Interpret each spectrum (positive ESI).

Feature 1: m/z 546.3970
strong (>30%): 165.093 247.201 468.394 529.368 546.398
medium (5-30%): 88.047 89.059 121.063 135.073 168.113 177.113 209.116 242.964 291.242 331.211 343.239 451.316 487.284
Ion formula probably C29H56NO8+. A better scan would help confirm this. Much of the strong signal is not assigned to this ion. tR 6.6 min.

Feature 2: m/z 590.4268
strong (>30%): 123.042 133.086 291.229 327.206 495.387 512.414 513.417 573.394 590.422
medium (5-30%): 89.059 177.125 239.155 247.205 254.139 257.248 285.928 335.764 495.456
Ion formula probably C31H60NO9+. tR 6.6 min.

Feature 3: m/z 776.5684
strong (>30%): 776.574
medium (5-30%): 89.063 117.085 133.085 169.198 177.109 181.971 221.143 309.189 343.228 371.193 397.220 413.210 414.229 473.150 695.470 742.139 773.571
Ion formula probably C38H82NO14+. A better scan would help confirm this. tR 6.7 min.

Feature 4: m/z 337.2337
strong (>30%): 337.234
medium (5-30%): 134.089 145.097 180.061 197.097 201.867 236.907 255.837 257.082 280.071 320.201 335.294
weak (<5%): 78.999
Ion formula probably C18H34NaO4+. This ion alone may not settle the call. Much of the strong signal is not assigned to this ion. tR 6.6 min.

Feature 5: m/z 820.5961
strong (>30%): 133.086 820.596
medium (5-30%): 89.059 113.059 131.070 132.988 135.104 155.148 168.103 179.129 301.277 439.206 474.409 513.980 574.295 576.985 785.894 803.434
Ion formula probably C40H86NO15+. This spectrum alone may not be enough to confirm it. tR 6.7 min.

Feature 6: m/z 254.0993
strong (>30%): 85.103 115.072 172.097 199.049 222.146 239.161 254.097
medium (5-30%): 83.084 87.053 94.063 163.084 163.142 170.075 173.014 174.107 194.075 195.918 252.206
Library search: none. No formula scored well. Low-mass fragments fit 85.103 C6H13+, 83.084 C6H11+. tR 6.7 min.

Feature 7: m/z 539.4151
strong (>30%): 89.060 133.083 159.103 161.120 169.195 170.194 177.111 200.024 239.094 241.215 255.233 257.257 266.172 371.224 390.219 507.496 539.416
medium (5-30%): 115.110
Ion formula probably C28H59O9+. Much of the strong signal is not assigned to this ion. tR 6.8 min.

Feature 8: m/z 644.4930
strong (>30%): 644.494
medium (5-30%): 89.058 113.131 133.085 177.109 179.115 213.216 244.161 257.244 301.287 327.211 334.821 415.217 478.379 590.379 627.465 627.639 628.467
Ion formula probably C32H70NO11+. tR 6.7 min.

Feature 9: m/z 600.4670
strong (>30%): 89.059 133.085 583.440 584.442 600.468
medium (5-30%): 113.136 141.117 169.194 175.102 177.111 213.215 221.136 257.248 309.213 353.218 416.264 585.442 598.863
Tentatively Polidocanol, CCCCCCCCCCCCOCCOCCOCCOCCOCCOCCOCCOCCOCCO or a related isomer (C30H62O10, [M+NH4]+). tR 6.8 min.
Chance of each structure for C30H62O10 [M+NH4]+: Polidocanol, CCCCCCCCCCCCOCCOCCOCCOCCOCCOCCOCCOCCOCCO: 62%; something else: 38%
Peak assignments: 89.059 C4H9O2+; 133.085 C6H13O3+; 169.194 C12H25+; 177.111 C8H17O4+; 221.136 C10H21O5+; 257.248 C16H33O2+; 583.440 C30H63O10+; 600.468 precursor

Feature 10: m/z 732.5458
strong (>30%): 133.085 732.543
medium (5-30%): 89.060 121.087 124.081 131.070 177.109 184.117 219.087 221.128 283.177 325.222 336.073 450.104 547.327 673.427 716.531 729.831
Ion formula probably C36H78NO13+. tR 6.7 min.

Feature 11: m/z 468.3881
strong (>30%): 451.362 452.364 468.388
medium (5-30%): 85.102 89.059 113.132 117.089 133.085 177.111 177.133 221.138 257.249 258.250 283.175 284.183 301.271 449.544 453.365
Tentatively Hexaethylene glycol monododecyl ether, CCCCCCCCCCCCOCCOCCOCCOCCOCCOCCO or a related isomer (C24H50O7, [M+NH4]+). Class: Organooxygen compounds. tR 6.8 min.
Chance of each structure for C24H50O7 [M+NH4]+: Hexaethylene glycol monododecyl ether, CCCCCCCCCCCCOCCOCCOCCOCCOCCOCCO: 66%; something else: 34%
Peak assignments: 85.102 C6H13+; 113.132 C8H17+; 257.249 C16H33O2+; 283.175 C12H27O7+; 451.362 C24H51O7+; 468.388 precursor

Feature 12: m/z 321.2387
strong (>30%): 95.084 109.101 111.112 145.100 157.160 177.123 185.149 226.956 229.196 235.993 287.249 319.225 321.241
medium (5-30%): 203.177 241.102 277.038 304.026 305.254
Ion formula probably C18H34NaO3+. This ion alone may not settle the call. tR 6.7 min.

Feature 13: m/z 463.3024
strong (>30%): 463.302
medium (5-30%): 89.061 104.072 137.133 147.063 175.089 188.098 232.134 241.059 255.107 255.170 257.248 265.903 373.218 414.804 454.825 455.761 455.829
The ion is C25H44NaO6+. This ion alone may not settle the call. Much of the strong signal is not assigned to this ion. tR 6.6 min.

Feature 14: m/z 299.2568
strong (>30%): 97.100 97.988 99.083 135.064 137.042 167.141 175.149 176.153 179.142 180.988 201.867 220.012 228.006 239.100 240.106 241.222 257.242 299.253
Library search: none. No formula scored well. Low-mass fragments fit 97.100 C7H13+. tR 6.7 min.

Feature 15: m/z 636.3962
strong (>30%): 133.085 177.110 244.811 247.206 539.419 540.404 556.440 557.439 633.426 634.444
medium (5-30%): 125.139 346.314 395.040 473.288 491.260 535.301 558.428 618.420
Ion formula probably C28H62NO12S+. A better scan would help confirm this. tR 6.6 min.

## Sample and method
Source: Homo sapiens
Instrument: maXis
Time: week 0
Method: C18 positive ESI, maXis Q-TOF
Treatment: personal products before study
Clinical group: healthy
Material: skin swab, Face
Title: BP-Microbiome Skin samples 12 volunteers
